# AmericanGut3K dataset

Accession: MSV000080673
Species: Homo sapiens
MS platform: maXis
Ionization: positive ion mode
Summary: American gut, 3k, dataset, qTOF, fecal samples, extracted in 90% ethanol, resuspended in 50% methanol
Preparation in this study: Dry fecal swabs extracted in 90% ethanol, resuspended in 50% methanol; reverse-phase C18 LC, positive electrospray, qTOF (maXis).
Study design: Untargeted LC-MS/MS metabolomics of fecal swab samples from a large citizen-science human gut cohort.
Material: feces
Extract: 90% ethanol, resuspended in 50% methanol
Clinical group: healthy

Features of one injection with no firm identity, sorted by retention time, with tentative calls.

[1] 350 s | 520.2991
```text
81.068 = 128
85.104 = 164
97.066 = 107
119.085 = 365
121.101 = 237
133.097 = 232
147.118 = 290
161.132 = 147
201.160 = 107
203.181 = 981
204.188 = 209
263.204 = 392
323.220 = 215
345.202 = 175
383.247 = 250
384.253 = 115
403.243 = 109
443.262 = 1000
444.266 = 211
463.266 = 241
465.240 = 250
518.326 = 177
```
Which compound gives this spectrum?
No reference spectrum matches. Formula: undetermined. Small ions: 161.132 C12H17+, 121.101 C9H13+, 119.085 C9H11+.

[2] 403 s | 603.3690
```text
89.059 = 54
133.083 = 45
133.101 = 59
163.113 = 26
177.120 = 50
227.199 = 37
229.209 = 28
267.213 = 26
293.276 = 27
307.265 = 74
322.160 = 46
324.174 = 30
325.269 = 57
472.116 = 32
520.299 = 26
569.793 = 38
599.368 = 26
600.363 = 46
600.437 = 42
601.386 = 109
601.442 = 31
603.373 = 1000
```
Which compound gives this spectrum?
Tentative composition C29H56NaO11+. This ion alone may not settle the call.

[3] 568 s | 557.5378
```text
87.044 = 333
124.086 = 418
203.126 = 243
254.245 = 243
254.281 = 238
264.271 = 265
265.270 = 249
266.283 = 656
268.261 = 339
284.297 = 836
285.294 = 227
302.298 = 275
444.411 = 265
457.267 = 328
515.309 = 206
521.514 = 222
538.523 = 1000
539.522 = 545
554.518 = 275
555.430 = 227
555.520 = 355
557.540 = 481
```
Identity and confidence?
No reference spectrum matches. Formula: undetermined. Losses from the precursor: 2 H2O to 521.514. Small ions: 87.044 C4H7O2+.

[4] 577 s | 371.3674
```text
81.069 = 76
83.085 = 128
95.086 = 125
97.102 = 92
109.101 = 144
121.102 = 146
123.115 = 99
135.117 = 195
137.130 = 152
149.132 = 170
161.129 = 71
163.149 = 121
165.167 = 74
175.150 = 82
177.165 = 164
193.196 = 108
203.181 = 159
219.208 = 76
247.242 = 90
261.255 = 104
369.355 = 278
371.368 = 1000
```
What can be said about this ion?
Tentative composition C27H47+. This scan alone may not settle the call.
